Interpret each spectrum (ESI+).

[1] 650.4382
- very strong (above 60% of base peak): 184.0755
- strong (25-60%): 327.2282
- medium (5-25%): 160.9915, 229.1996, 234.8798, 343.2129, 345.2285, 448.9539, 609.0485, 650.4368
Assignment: Likely the lipid PC 25:1;O (C33H64NO9P, [M+H]+). Retention time: 10.1 min.
Peaks:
- m/z 184.0755 C12H10NO+
- m/z 650.4368 C33H65NO9P+ precursor

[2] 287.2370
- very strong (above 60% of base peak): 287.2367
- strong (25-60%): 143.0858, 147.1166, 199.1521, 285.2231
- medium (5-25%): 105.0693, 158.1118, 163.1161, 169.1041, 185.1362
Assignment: The ion is C20H31O+. Retention time: 10.8 min.

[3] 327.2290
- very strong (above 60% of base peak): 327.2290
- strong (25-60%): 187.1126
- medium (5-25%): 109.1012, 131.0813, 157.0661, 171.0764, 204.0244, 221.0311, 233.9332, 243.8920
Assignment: Ion formula probably C20H32NaO2+. This ion alone may not settle the call. Much of the strong signal is not assigned to this ion. Retention time: 9.8 min.

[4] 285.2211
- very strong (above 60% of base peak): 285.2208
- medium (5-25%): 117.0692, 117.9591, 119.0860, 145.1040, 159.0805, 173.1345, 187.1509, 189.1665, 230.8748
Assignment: Ion formula probably C20H29O+. Retention time: 10.4 min.

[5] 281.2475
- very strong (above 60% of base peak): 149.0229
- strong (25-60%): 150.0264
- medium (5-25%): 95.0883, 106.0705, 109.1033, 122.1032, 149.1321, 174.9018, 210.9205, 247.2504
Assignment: Ion formula probably C18H33O2+. Much of the strong signal is not assigned to this ion. Retention time: 10.0 min.

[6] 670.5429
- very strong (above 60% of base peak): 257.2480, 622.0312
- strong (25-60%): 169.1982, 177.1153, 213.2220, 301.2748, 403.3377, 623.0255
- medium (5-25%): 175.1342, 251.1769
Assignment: No annotation. Retention time: 11.7 min.

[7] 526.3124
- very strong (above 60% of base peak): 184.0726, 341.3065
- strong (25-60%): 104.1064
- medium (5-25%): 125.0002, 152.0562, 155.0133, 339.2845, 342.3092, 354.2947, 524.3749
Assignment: A weak lead: LPS 18:0, C24H48NO9P, [M+H]+. Retention time: 9.7 min.
Peaks:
- m/z 104.1064 C5H14NO+
- m/z 125.0002 C2H6O4P+
- m/z 152.0562 C4H10NO5+
- m/z 184.0726 C5H15NO4P+
- m/z 341.3065 C21H41O3+

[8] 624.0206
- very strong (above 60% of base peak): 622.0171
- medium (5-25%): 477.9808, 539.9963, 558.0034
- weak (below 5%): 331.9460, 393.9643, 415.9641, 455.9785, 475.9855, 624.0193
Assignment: Reads as inorganic or metal-containing ion. Retention time: 11.2 min.

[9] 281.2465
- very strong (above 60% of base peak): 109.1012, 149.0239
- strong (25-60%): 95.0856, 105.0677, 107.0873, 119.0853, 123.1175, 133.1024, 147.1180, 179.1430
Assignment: The ion is C18H33O2+. Much of the strong signal is not assigned to this ion. Retention time: 11.2 min.

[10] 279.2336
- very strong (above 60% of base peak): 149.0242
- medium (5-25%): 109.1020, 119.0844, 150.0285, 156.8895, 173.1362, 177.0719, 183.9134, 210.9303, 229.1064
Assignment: The ion is C18H31O2+. A better scan would help confirm this. Much of the strong signal is not assigned to this ion. Retention time: 10.6 min.

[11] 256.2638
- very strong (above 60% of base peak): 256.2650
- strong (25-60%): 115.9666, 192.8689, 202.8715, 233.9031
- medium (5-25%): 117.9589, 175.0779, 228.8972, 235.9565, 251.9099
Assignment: Ion formula probably C16H34NO+. A better scan would help confirm this. Much of the strong signal is not assigned to this ion. Retention time: 10.5 min.

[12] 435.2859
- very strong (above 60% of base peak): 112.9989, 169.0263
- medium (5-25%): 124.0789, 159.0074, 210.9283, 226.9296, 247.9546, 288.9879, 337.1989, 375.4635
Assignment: Ion formula probably C22H44O6P+. A better scan would help confirm this. Retention time: 11.2 min.

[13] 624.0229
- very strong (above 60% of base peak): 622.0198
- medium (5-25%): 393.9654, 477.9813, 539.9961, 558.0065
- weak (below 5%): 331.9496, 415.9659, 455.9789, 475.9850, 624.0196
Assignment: Reads as inorganic or metal-containing ion. A better scan would help confirm this. Retention time: 12.2 min.

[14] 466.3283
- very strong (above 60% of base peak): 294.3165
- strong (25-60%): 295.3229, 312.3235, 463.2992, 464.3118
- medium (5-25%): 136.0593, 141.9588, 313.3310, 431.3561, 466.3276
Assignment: A weak lead: LPE O-18:1, C23H48NO6P, [M+H]+. Retention time: 9.7 min.
Peaks:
- m/z 294.3165 C20H40N+
- m/z 312.3235 C20H42NO+
- m/z 466.3276 C23H49NO6P+ precursor

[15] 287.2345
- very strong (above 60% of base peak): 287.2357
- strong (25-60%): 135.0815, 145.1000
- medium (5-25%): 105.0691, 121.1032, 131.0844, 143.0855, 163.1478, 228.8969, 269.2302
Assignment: Ion formula probably C20H31O+. Retention time: 11.9 min.

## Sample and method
Source: Homo sapiens
MS platform: maXis
Study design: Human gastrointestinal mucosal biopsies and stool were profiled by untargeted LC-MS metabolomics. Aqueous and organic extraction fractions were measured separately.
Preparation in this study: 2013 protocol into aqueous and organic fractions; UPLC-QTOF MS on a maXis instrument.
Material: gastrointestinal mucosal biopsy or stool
Method: aqueous extract, maXis
Project: Human dataset
Keywords: Human, Gastrointestinal tract
